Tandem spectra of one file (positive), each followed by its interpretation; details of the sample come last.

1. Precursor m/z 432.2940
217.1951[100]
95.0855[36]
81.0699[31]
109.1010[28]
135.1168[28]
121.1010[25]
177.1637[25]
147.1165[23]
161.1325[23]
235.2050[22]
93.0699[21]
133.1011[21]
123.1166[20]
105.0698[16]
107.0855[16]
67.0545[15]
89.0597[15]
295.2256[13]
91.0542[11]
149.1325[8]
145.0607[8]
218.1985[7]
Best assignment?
Likely formula C22H38O7 ([M+NH4]+, ion C22H42NO7+). It comes off at 6.3 min.
Peaks: m/z 295.2256 C18H31O3+ | m/z 235.2050 C16H27O+ | m/z 217.1951 C16H25+ | m/z 177.1637 C13H21+ | m/z 161.1325 C12H17+ | m/z 149.1325 C11H17+ | m/z 147.1165 C11H15+ | m/z 135.1168 C10H15+ | m/z 123.1166 C9H15+ | m/z 121.1010 C9H13+ | m/z 109.1010 C8H13+ | m/z 107.0855 C8H11+ | m/z 105.0698 C8H9+ | m/z 95.0855 C7H11+ | m/z 93.0699 C7H9+ | m/z 91.0542 C7H7+ | m/z 89.0597 C4H9O2+ | m/z 81.0699 C6H9+ | m/z 67.0545 C5H7+

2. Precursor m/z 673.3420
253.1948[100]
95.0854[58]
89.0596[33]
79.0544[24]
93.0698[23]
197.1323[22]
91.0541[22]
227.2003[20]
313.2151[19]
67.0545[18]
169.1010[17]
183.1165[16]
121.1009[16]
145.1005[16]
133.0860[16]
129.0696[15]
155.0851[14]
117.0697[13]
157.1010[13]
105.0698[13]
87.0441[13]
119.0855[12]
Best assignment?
Tentative formulas, best first: C33H53O14+, score 0.78. Top candidate: [M+H]+ of C33H52O14. Under C33H53O14+: assigned ions: 313.2151 C21H29O2+, 253.1948 C19H25+, 227.2003 C14H27O2+, 197.1323 C15H17+, 183.1165 C14H15+, 169.1010 C13H13+, 157.1010 C12H13+, 155.0851 C12H11+, 145.1005 C11H13+, 129.0696 C10H9+, 121.1009 C9H13+, 119.0855 C9H11+, 117.0697 C9H9+, 105.0698 C8H9+, 95.0854 C7H11+, 93.0698 C7H9+, 91.0541 C7H7+, 89.0596 C4H9O2+, 87.0441 C4H7O2+, 79.0544 C6H7+, 67.0545 C5H7+. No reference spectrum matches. It comes off at 6.4 min.

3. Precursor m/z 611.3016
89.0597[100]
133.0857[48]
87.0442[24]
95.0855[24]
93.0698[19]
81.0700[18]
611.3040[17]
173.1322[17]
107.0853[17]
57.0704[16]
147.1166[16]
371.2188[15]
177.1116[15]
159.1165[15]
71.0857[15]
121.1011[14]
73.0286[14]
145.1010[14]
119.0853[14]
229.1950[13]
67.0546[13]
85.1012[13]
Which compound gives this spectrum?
Fragments with one fitting formula: 173.1322 C13H17+, 159.1165 C12H15+, 147.1166 C11H15+, 145.1010 C11H13+, 121.1011 C9H13+, 119.0853 C9H11+, 107.0853 C8H11+, 95.0855 C7H11+, 93.0698 C7H9+, 89.0597 C4H9O2+, 87.0442 C4H7O2+, 85.1012 C6H13+, 81.0700 C6H9+, 73.0286 C3H5O2+, 71.0857 C5H11+, 67.0546 C5H7+, 57.0704 C4H9+. Tentative formulas, best first: C26H47N2O14+, score 0.28. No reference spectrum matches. It comes off at 6.4 min.

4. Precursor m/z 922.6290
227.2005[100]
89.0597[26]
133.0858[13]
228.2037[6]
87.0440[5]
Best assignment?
[M+NH4]+ of C44H88O18; a weak lead is CCCCCCCCCCCC(=O)OCCOCCOCCOCCOCCOCCOCCOCCOCCOCCOCCOCCOCCOCCOCCOCCO or something close to it. It comes off at 6.6 min.
Possible structures for C44H88O18 [M+NH4]+ (probability): CCCCCCCCCCCC(=O)OCCOCCOCCOCCOCCOCCOCCOCCOCCOCCOCCOCCOCCOCCOCCOCCO: 0.53 | none of these: 0.47
Peaks: m/z 227.2005 C14H27O2+ | m/z 89.0597 C4H9O2+ | m/z 87.0440 C4H7O2+

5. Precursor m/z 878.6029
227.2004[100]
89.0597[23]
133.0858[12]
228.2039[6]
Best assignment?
[M+NH4]+ of C42H84O17; probably CCCCCCCCCCCC(=O)OCCOCCOCCOCCOCCOCCOCCOCCOCCOCCOCCOCCOCCOCCOCCO or a near isomer. It comes off at 6.6 min.
Possible structures for C42H84O17 [M+NH4]+ (probability): CCCCCCCCCCCC(=O)OCCOCCOCCOCCOCCOCCOCCOCCOCCOCCOCCOCCOCCOCCOCCO: 0.75 | none of these: 0.25
Peaks: m/z 227.2004 C14H27O2+ | m/z 89.0597 C4H9O2+

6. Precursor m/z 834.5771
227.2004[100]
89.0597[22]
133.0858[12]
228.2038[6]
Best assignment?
[M+NH4]+ of C40H80O16; probably CCCCCCCCCCCC(=O)OCCOCCOCCOCCOCCOCCOCCOCCOCCOCCOCCOCCOCCOCCO or a near isomer. It comes off at 6.6 min.
Possible structures for C40H80O16 [M+NH4]+ (probability): CCCCCCCCCCCC(=O)OCCOCCOCCOCCOCCOCCOCCOCCOCCOCCOCCOCCOCCOCCO: 0.75 | none of these: 0.25
Peaks: m/z 227.2004 C14H27O2+ | m/z 89.0597 C4H9O2+

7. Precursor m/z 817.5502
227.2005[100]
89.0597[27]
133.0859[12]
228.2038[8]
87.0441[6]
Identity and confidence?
[M+H]+ of C40H80O16; a weak lead is CCCCCCCCCCCC(=O)OCCOCCOCCOCCOCCOCCOCCOCCOCCOCCOCCOCCOCCOCCO or something close to it. It comes off at 6.6 min.
Possible structures for C40H80O16 [M+H]+ (probability): CCCCCCCCCCCC(=O)OCCOCCOCCOCCOCCOCCOCCOCCOCCOCCOCCOCCOCCOCCO: 0.66 | none of these: 0.34
Peaks: m/z 227.2005 C14H27O2+ | m/z 89.0597 C4H9O2+ | m/z 87.0441 C4H7O2+

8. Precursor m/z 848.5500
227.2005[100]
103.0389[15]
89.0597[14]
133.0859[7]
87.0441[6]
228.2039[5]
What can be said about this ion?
Fragments with one fitting formula: 103.0389 C4H7O3+, 89.0597 C4H9O2+, 87.0441 C4H7O2+. Formula: undetermined. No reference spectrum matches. It comes off at 6.7 min.

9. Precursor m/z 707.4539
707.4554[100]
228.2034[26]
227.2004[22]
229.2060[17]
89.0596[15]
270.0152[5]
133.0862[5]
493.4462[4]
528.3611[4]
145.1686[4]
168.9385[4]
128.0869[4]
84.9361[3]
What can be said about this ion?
Composition C34H68NaO13+; not identified further. This ion alone may not settle the call. It comes off at 6.7 min.

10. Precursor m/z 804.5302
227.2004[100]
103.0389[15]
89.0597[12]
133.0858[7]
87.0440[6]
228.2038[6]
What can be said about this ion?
[M+NH4]+ of C38H74O16; a weak lead is CCCCCCCCCCCC(=O)OCCOCCOCCOCCOCCOCCOCCOCCOCCOCCOCCOCCOCC(=O)O or something close to it. Class: Carboxylic acids and derivatives. It comes off at 6.7 min.
Possible structures for C38H74O16 [M+NH4]+ (probability): CCCCCCCCCCCC(=O)OCCOCCOCCOCCOCCOCCOCCOCCOCCOCCOCCOCCOCC(=O)O: 0.64 | none of these: 0.36
Peaks: m/z 227.2004 C14H27O2+ | m/z 103.0389 C4H7O3+ | m/z 89.0597 C4H9O2+ | m/z 87.0440 C4H7O2+

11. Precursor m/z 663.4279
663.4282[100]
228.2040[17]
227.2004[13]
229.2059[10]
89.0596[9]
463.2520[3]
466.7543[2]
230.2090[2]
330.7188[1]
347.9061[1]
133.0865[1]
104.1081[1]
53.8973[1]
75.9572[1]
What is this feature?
Fragments with one fitting formula: 89.0596 C4H9O2+. Formula: undetermined. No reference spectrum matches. It comes off at 6.7 min.

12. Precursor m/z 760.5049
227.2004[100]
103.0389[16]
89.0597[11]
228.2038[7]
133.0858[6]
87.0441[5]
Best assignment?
[M+NH4]+ of C36H70O15; a weak lead is CCCCCCCCCCCC(=O)OCCOCCOCCOCCOCCOCCOCCOCCOCCOCCOCCOCC(=O)O or something close to it. Class: Carboxylic acids and derivatives. It comes off at 6.7 min.
Possible structures for C36H70O15 [M+NH4]+ (probability): CCCCCCCCCCCC(=O)OCCOCCOCCOCCOCCOCCOCCOCCOCCOCCOCCOCC(=O)O: 0.67 | none of these: 0.33
Peaks: m/z 227.2004 C14H27O2+ | m/z 103.0389 C4H7O3+ | m/z 89.0597 C4H9O2+ | m/z 87.0441 C4H7O2+

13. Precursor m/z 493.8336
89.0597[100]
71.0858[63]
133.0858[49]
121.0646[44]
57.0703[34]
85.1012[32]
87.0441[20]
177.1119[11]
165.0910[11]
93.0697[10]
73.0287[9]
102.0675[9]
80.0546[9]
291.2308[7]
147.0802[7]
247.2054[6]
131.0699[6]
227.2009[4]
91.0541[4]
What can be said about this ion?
Fragments with one fitting formula: 131.0699 C6H11O3+, 121.0646 C8H9O+, 93.0697 C7H9+, 89.0597 C4H9O2+, 87.0441 C4H7O2+, 85.1012 C6H13+, 73.0287 C3H5O2+, 71.0858 C5H11+, 57.0703 C4H9+. Formula: undetermined. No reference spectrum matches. It comes off at 6.7 min.

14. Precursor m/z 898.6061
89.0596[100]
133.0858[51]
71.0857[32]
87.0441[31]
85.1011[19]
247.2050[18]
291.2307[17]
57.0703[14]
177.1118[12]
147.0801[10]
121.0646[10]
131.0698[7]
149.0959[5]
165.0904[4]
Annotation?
[M+NH4]+ of C45H84O16; a weak lead is CCCCCCCCCc1ccc(OCCOCCOCCOCCOCCOCCOCCOCCOCCOCCOCCOCCOCCOCCOCCO)cc1 or something close to it. It comes off at 6.8 min.
Possible structures for C45H84O16 [M+NH4]+ (probability): CCCCCCCCCc1ccc(OCCOCCOCCOCCOCCOCCOCCOCCOCCOCCOCCOCCOCCOCCOCCO)cc1: 0.39 | CCC(C)CCC(CC)c1ccc(OCCOCCOCCOCCOCCOCCOCCOCCOCCOCCOCCOCCOCCOCCOCCO)cc1: 0.04 | none of these: 0.57
Peaks: m/z 291.2307 C19H31O2+ | m/z 247.2050 C17H27O+ | m/z 177.1118 C8H17O4+ | m/z 165.0904 C10H13O2+ | m/z 149.0959 C10H13O+ | m/z 147.0801 C10H11O+ | m/z 131.0698 C6H11O3+ | m/z 121.0646 C8H9O+ | m/z 89.0596 C4H9O2+ | m/z 87.0441 C4H7O2+ | m/z 85.1011 C6H13+ | m/z 71.0857 C5H11+ | m/z 57.0703 C4H9+

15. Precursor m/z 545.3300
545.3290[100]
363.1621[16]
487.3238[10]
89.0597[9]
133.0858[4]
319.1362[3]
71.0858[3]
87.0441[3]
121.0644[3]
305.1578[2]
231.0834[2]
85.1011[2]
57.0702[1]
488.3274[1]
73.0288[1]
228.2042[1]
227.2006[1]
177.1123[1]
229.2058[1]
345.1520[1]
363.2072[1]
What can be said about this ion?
[M+Na]+ of C26H50O10; a weak lead is CCCCCCCCCCCC(=O)OCCOCCOCCOCCOCCOCCOCC(=O)O or something close to it. It comes off at 6.8 min.
Possible structures for C26H50O10 [M+Na]+ (probability): CCCCCCCCCCCC(=O)OCCOCCOCCOCCOCCOCCOCC(=O)O: 0.65 | none of these: 0.35
Peaks: m/z 545.3290 C26H50NaO10+ (precursor) | m/z 487.3238 C24H48NaO8+ loss of C2H2O2 | m/z 363.1621 C14H28NaO9+ | m/z 345.1520 C14H26NaO8+ | m/z 319.1362 C12H24NaO8+ | m/z 305.1578 C12H26NaO7+ | m/z 231.0834 C8H16NaO6+ | m/z 227.2006 C14H27O2+ | m/z 177.1123 C8H17O4+ | m/z 121.0644 C8H9O+ | m/z 89.0597 C4H9O2+ | m/z 87.0441 C4H7O2+ | m/z 85.1011 C6H13+ | m/z 73.0288 C3H5O2+ | m/z 71.0858 C5H11+ | m/z 57.0702 C4H9+

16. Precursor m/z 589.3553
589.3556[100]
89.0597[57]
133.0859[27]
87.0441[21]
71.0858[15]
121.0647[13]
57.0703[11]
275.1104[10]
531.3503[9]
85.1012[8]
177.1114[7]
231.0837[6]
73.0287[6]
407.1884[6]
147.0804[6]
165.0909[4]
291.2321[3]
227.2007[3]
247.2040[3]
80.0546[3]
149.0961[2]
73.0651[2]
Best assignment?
Likely formula C28H54O11 ([M+Na]+, ion C28H54NaO11+). It comes off at 6.8 min.
Possible structures for C28H54O11 [M+Na]+ (probability): CCCCCCCCCCCC(=O)OCCOCCOCCOCCOCCOCCOCCOCC(=O)O: 0.22 | none of these: 0.78
Peaks: m/z 589.3556 C28H54NaO11+ (precursor) | m/z 531.3503 C26H52NaO9+ loss of C2H2O2 | m/z 407.1884 C16H32NaO10+ | m/z 291.2321 C19H31O2+ | m/z 275.1104 C10H20NaO7+ | m/z 247.2040 C15H28NaO+ | m/z 231.0837 C8H16NaO6+ | m/z 227.2007 C14H27O2+ | m/z 177.1114 C8H17O4+ | m/z 165.0909 C10H13O2+ | m/z 149.0961 C10H13O+ | m/z 147.0804 C10H11O+ | m/z 121.0647 C8H9O+ | m/z 89.0597 C4H9O2+ | m/z 87.0441 C4H7O2+ | m/z 85.1012 C6H13+ | m/z 73.0651 C4H9O+ | m/z 73.0287 C3H5O2+ | m/z 71.0858 C5H11+ | m/z 57.0703 C4H9+

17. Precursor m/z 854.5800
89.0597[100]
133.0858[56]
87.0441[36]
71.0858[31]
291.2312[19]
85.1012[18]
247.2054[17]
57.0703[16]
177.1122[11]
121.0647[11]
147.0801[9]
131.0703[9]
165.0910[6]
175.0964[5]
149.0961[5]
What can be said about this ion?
[M+NH4]+ of C43H80O15; a weak lead is CCCCCCCCCc1ccc(OCCOCCOCCOCCOCCOCCOCCOCCOCCOCCOCCOCCOCCOCCO)cc1 or something close to it. It comes off at 6.8 min.
Possible structures for C43H80O15 [M+NH4]+ (probability): CCCCCCCCCc1ccc(OCCOCCOCCOCCOCCOCCOCCOCCOCCOCCOCCOCCOCCOCCO)cc1: 0.33 | CCC(C)CCC(CC)c1ccc(OCCOCCOCCOCCOCCOCCOCCOCCOCCOCCOCCOCCOCCOCCO)cc1: 0.06 | CCCCCCC(C)(C)c1ccc(OCCOCCOCCOCCOCCOCCOCCOCCOCCOCCOCCOCCOCCOCCO)cc1: 0.04 | none of these: 0.57
Peaks: m/z 291.2312 C19H31O2+ | m/z 247.2054 C17H27O+ | m/z 177.1122 C8H17O4+ | m/z 175.0964 C8H15O4+ | m/z 165.0910 C10H13O2+ | m/z 149.0961 C10H13O+ | m/z 147.0801 C10H11O+ | m/z 131.0703 C6H11O3+ | m/z 121.0647 C8H9O+ | m/z 89.0597 C4H9O2+ | m/z 87.0441 C4H7O2+ | m/z 85.1012 C6H13+ | m/z 71.0858 C5H11+ | m/z 57.0703 C4H9+

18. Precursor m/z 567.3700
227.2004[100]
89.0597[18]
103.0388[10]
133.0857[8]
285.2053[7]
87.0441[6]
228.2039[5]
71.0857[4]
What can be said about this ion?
[M+H]+ of C28H54O11; a weak lead is CCCCCCCCCCCC(=O)OCCOCCOCCOCCOCCOCCOCCOCC(=O)O or something close to it. It comes off at 6.8 min.
Possible structures for C28H54O11 [M+H]+ (probability): CCCCCCCCCCCC(=O)OCCOCCOCCOCCOCCOCCOCCOCC(=O)O: 0.65 | none of these: 0.35
Peaks: m/z 285.2053 C16H29O4+ | m/z 227.2004 C14H27O2+ | m/z 103.0388 C4H7O3+ | m/z 89.0597 C4H9O2+ | m/z 87.0441 C4H7O2+ | m/z 71.0857 C5H11+

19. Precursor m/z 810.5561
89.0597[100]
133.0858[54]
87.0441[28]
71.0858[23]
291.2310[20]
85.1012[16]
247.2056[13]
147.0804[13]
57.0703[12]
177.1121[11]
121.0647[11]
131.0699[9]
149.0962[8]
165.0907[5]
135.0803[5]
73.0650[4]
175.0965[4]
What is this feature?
[M+NH4]+ of C41H76O14; a weak lead is CCCCCCCCCc1ccc(OCCOCCOCCOCCOCCOCCOCCOCCOCCOCCOCCOCCOCCO)cc1 or something close to it. It comes off at 6.8 min.
Possible structures for C41H76O14 [M+NH4]+ (probability): CCCCCCCCCc1ccc(OCCOCCOCCOCCOCCOCCOCCOCCOCCOCCOCCOCCOCCO)cc1: 0.23 | CCCCCCC(C)(C)c1ccc(OCCOCCOCCOCCOCCOCCOCCOCCOCCOCCOCCOCCOCCO)cc1: 0.05 | CCC(C)CCC(CC)c1ccc(OCCOCCOCCOCCOCCOCCOCCOCCOCCOCCOCCOCCOCCO)cc1: 0.05 | CCCCCC(C)(CC)c1ccc(OCCOCCOCCOCCOCCOCCOCCOCCOCCOCCOCCOCCOCCO)cc1: 0.03 | none of these: 0.64
Peaks: m/z 291.2310 C19H31O2+ | m/z 247.2056 C17H27O+ | m/z 177.1121 C8H17O4+ | m/z 175.0965 C8H15O4+ | m/z 165.0907 C10H13O2+ | m/z 149.0962 C10H13O+ | m/z 147.0804 C10H11O+ | m/z 135.0803 C9H11O+ | m/z 131.0699 C6H11O3+ | m/z 121.0647 C8H9O+ | m/z 89.0597 C4H9O2+ | m/z 87.0441 C4H7O2+ | m/z 85.1012 C6H13+ | m/z 73.0650 C4H9O+ | m/z 71.0858 C5H11+ | m/z 57.0703 C4H9+

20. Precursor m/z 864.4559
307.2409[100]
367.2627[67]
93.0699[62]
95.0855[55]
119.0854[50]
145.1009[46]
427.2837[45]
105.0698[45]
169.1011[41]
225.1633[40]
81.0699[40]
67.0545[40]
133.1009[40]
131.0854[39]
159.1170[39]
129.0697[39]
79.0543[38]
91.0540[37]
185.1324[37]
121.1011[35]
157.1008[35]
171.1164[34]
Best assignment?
Fragments with one fitting formula: 171.1164 C13H15+, 169.1011 C13H13+, 159.1170 C12H15+, 157.1008 C12H13+, 145.1009 C11H13+, 131.0854 C10H11+, 129.0697 C10H9+, 121.1011 C9H13+, 119.0854 C9H11+, 105.0698 C8H9+, 95.0855 C7H11+, 93.0699 C7H9+, 91.0540 C7H7+, 81.0699 C6H9+, 79.0543 C6H7+, 67.0545 C5H7+. Formula: undetermined. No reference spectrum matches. It comes off at 6.8 min.

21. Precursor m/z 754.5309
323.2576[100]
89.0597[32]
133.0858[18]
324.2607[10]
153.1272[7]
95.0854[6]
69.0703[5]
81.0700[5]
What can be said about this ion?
Tentative formulas, best first: C38H76NO13+, score 0.65. Under C38H76NO13+: peaks explained: 323.2576 C20H35O3+, 153.1272 C10H17O+, 95.0854 C7H11+, 89.0597 C4H9O2+, 81.0700 C6H9+, 69.0703 C5H9+. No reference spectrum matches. It comes off at 6.8 min.

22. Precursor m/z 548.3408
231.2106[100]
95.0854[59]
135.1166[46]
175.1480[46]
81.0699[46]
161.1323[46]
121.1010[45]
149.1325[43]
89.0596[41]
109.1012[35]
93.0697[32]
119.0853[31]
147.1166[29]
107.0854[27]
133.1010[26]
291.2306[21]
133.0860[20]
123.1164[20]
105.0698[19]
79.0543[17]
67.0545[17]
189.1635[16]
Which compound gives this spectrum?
Ion formula probably C27H50NO10+. It comes off at 6.8 min.
Peaks: m/z 291.2306 C19H31O2+ | m/z 231.2106 C17H27+ | m/z 189.1635 C14H21+ | m/z 175.1480 C13H19+ | m/z 161.1323 C12H17+ | m/z 149.1325 C11H17+ | m/z 147.1166 C11H15+ | m/z 135.1166 C10H15+ | m/z 123.1164 C9H15+ | m/z 121.1010 C9H13+ | m/z 119.0853 C9H11+ | m/z 109.1012 C8H13+ | m/z 107.0854 C8H11+ | m/z 105.0698 C8H9+ | m/z 95.0854 C7H11+ | m/z 93.0697 C7H9+ | m/z 89.0596 C4H9O2+ | m/z 81.0699 C6H9+ | m/z 79.0543 C6H7+ | m/z 67.0545 C5H7+

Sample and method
Organism or sample type: Homo sapiens
Instrument: Q Exactive
Preparation in this study: Stool extracted with ethanol-water (9:1); reverse-phase C18 LC-MS/MS on a Q Exactive, positive electrospray mode, 5 uL injection.
Time: visit 2
Material: stool
Method: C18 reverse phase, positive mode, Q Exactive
Treatment: baseline (normal sleep)
Extract: ethanol-water (9:1)
Dataset: ONR Primary - Stool
